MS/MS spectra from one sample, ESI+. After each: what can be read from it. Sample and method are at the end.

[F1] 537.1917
m/z 104.1049 23, 162.0501 5, 169.9860 10, 176.0574 5, 185.9594 14, 191.0734 9, 201.9330 6, 210.0141 5, 214.0045 17, 221.0181 100, 222.0188 6, 225.9954 5, 229.9788 11, 236.9917 5, 260.0294 4, 276.0055 6, 280.0907 70 [C8H20NNaO6P+], 281.0956 10, 287.9366 5, 296.0644 8 [C6H20NO8P2+], 361.0038 5, 391.0054 5.
Result: Best ion formula, uncertain: C16H40N2NaO12P2+. Another ion of the same compound would help confirm this. Estimated probability 0.51. RT = 0.2 min

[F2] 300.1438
m/z 114.0645 8, 115.0874 7, 120.0770 11, 121.0649 100 [C8H9O+], 122.0665 9, 126.0656 10, 150.0879 9, 152.0472 35 [C8H8O3+•], 152.0721 13, 166.0824 11, 181.0795 7, 185.1637 9, 195.1134 7, 202.0643 7, 209.1001 10 [C8H17O6+], 227.1050 10, 241.1157 8, 264.1289 13, 282.1310 54 [C14H20NO5+], 283.0924 9, 283.1413 19 [C14H21NO5+•], 298.1772 8.
Result: Best ion formula, uncertain: C14H22NO6+. Estimated probability 0.80. RT = 1.0 min.
Ranked candidates for C14H21NO6 [M+H]+: O=CC(NCCc1ccccc1O)C(O)C(O)C(O)CO 15% | something else 85%

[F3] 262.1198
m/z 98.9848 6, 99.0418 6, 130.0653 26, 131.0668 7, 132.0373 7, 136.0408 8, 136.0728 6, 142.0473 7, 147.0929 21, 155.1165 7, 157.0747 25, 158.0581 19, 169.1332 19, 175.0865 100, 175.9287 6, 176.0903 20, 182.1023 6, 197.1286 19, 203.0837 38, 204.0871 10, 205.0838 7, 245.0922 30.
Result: Candidate ion formulas, none certain: C11H21NO4P+, score 0.58. If C11H21NO4P+: fragment formulas: 245.0922 C11H18O4P+, 203.0837 C9H16O3P+, 158.0581 C3H13NO4P+, 130.0653 C9H8N+, 98.9848 H4O4P+. Precursor loses NH3 to 245.0922. RT = 1.2 min

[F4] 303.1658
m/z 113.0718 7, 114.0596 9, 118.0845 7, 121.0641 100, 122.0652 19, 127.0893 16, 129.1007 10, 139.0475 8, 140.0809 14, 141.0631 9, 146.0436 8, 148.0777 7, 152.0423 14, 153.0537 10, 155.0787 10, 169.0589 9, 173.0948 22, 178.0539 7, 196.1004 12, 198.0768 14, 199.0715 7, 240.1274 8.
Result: Not annotated. RT = 1.3 min

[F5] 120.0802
m/z 95.0475 7, 102.0180 5, 102.0422 15, 103.0097 5, 103.0534 100 [C8H7+], 104.0536 13, 105.0343 6, 105.0560 6, 118.0666 7, 120.0824 13.
Result: Best ion formula, uncertain: C8H10N+. May be an in-source fragment. Estimated probability 0.77. RT = 1.3 min

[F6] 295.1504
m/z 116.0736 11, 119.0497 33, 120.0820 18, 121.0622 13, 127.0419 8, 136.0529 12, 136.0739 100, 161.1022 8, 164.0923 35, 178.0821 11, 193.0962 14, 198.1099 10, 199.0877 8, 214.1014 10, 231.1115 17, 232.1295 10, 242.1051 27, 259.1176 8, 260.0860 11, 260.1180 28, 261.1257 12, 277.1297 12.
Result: Best ion formula, uncertain: C11H23N2O7+. This spectrum alone may not be enough to confirm it. RT = 1.7 min

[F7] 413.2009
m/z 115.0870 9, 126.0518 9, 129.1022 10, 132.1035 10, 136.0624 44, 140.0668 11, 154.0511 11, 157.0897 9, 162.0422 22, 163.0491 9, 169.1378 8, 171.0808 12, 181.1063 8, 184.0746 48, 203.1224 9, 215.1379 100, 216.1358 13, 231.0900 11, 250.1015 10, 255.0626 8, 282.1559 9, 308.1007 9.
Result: Fragments with one fitting formula: 129.1022 C6H13N2O+, 115.0870 C5H11N2O+. RT = 2.2 min

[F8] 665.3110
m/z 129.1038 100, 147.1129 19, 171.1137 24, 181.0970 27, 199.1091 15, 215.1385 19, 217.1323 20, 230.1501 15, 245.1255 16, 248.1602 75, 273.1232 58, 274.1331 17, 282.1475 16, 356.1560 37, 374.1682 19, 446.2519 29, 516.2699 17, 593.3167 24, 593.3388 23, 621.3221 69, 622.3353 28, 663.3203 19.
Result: Precursor loses CO2 to 621.3221. RT = 2.7 min

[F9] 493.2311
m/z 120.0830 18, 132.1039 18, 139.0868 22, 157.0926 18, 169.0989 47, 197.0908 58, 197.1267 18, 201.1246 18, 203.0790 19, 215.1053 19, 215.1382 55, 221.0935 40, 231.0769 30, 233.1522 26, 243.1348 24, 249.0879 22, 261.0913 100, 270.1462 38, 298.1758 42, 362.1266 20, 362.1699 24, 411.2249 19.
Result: Candidate ion formulas, none certain: C21H38N2O9P+, score 0.11. Fragments with one fitting formula: 139.0868 C7H11N2O+. RT = 2.7 min

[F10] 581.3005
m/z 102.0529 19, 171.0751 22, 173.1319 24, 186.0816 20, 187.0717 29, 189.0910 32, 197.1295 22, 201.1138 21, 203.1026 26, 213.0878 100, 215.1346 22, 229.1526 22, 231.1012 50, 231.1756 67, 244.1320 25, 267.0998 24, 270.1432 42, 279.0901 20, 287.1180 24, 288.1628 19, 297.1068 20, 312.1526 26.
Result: Fragments with one fitting formula: 173.1319 C13H17+, 171.0751 C7H11N2O3+. RT = 2.8 min

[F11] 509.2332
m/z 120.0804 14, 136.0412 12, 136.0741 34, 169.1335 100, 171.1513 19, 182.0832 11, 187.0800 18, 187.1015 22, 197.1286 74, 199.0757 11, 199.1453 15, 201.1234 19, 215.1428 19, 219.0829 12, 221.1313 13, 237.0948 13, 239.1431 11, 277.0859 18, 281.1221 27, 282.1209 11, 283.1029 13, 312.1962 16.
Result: Fragments with one fitting formula: 169.1335 C9H17N2O+, 120.0804 C8H10N+. RT = 3.0 min

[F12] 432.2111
m/z 115.0876 27, 120.0806 36 [C8H10N+], 130.0484 72 [C5H8NO3+], 143.0822 27, 147.0771 66, 177.0865 28 [C6H13N2O4+], 185.1643 15 [C10H21N2O+], 186.0897 19 [C12H12NO+], 199.1082 88 [C9H15N2O3+], 201.1222 68 [C9H17N2O3+], 215.1385 20 [C10H19N2O3+], 227.1021 100 [C10H15N2O4+], 229.1183 39 [C10H17N2O4+], 231.1113 33 [C13H15N2O2+], 249.1246 71, 256.1641 22 [C12H22N3O3+], 259.1071 16 [C14H15N2O3+], 260.1615 17, 277.1151 34, 328.1538 16 [C19H22NO4+], 340.1905 21 [C21H26NO3+], 360.1544 17 [C18H22N3O5+].
Result: Best ion formula, uncertain: C22H30N3O6+. Estimated probability 0.52. RT = 3.1 min

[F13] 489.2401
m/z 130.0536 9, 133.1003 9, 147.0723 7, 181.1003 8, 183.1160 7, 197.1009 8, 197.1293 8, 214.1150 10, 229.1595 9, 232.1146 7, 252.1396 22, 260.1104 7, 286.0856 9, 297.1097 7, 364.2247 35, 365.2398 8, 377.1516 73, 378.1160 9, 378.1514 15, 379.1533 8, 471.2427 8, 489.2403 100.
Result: Fragments with one fitting formula: 133.1003 C10H13+. RT = 3.4 min

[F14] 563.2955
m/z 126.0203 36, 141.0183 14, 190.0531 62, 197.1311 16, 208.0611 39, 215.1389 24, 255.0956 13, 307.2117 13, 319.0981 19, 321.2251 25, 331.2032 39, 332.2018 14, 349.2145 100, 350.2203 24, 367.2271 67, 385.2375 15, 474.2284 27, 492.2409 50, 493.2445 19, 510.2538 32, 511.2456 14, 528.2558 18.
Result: Precursor loses H2O + NH3 to 528.2558. Fragments with one fitting formula: 141.0183 C6H5O4+. RT = 3.4 min

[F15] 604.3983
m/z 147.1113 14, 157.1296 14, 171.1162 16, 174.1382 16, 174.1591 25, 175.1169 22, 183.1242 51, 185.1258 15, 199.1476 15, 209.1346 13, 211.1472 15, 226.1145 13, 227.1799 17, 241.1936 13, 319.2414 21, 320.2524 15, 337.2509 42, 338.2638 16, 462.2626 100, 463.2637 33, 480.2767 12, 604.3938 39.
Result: Fragments with one fitting formula: 174.1591 C8H20N3O+, 171.1162 C13H15+, 147.1113 C6H15N2O2+. RT = 3.7 min

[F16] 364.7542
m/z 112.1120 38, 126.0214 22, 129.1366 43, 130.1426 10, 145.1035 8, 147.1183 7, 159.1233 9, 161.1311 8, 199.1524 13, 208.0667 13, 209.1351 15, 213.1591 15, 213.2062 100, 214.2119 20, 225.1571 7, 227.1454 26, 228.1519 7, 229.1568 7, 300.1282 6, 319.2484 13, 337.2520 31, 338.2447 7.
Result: Fragments with one fitting formula: 161.1311 C12H17+, 112.1120 C7H14N+. RT = 3.9 min

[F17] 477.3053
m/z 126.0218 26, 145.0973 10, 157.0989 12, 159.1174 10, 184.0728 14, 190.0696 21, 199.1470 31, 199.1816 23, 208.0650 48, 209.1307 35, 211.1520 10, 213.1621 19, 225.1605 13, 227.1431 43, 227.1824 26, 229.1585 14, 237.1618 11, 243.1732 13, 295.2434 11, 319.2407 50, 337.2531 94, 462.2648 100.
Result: Unknown. RT = 4.1 min

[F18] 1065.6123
m/z 403.3219 33 [C23H47O3S+], 415.3185 19 [C27H43O3+], 433.3299 31, 456.3672 32, 462.2681 100, 463.2688 28, 464.2763 26, 465.2612 38, 480.2764 57 [C37H36+•], 481.2814 17, 483.2793 48, 498.2881 71 [C37H38O+•], 499.2888 24, 508.2711 25, 513.2890 18, 516.2962 49, 526.2863 30, 536.3239 45, 544.2924 41, 545.2964 19, 548.3292 22, 550.3411 17.
Result: Best ion formula, uncertain: C54H97O16S2+. This scan alone may not settle the call. Estimated probability 0.81. RT = 4.2 min.
Ranked candidates for C27H48O8S [2M+H]+: 5b-Cyprinol sulfate, CC(CCCC(CO)COS(=O)(=O)O)C1CCC2C3C(O)CC4CC(O)CCC4(C)C3CC(O)C12C 18% | CC(CCCC(CO)COS(=O)(=O)O)C1CCC2C3C(O)CC4CC(O)CCC4(C)C3C(O)CC12C 5% | something else 77%

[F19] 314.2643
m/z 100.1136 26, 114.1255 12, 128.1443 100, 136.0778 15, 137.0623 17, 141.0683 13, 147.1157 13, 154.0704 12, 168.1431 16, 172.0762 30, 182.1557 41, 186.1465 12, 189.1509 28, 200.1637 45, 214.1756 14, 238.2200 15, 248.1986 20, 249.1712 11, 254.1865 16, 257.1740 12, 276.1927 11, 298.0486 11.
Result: No annotation. RT = 4.5 min

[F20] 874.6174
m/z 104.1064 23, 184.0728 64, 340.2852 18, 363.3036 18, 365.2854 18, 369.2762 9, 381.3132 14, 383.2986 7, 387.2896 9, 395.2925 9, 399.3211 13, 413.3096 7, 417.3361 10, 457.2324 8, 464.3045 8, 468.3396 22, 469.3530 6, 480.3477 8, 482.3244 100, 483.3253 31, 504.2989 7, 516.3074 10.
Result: Fragments with one fitting formula: 104.1064 C5H14NO+. RT = 5.7 min

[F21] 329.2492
m/z 95.0859 50 [C7H11+], 105.0684 63 [C8H9+], 107.0847 47 [C8H11+], 109.1007 27 [C8H13+], 117.0704 73 [C9H9+], 119.0847 49 [C9H11+], 121.1019 35, 131.0848 91 [C10H11+], 133.1015 52 [C10H13+], 135.1176 27, 143.0844 24 [C11H11+], 145.1018 100, 147.1170 35 [C11H15+], 157.1022 35, 159.1147 61, 161.1314 27 [C12H17+], 171.1208 24, 173.1333 58, 185.1322 34 [C14H17+], 187.1482 44 [C14H19+], 201.1648 25, 329.2465 94 [C22H33O2+ (precursor)].
Result: Best ion formula, uncertain: C22H33O2+. Estimated probability 0.72. RT = 6.4 min

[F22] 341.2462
m/z 105.0710 55, 117.0704 68 [C9H9+], 119.0847 35 [C9H11+], 129.0687 89 [C10H9+], 131.0850 76 [C10H11+], 133.1013 35 [C10H13+], 143.0850 100 [C11H11+], 144.0913 35, 145.1008 80 [C11H13+], 147.1174 40, 155.0894 43, 157.1003 91 [C12H13+], 159.1186 64, 171.1166 88 [C13H15+], 173.1298 57, 183.1162 67 [C14H15+], 185.1311 69 [C14H17+], 187.1491 34, 197.1345 66, 199.1468 64 [C15H19+], 267.2069 38, 341.2451 75 [C23H33O2+ (precursor)].
Result: A weak lead: FA 22:6;O methyl ester, C23H34O3, [M+H-H2O]+. Estimated probability 0.55. RT = 6.9 min

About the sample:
Source given for the study: animalia
Acquired on: maXis
Preparation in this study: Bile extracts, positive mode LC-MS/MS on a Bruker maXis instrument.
Material: bile
Method: positive mode LC-MS/MS, maXis
Project: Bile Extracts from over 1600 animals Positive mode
Tags: Bile Acids, Animals, Bile Salts
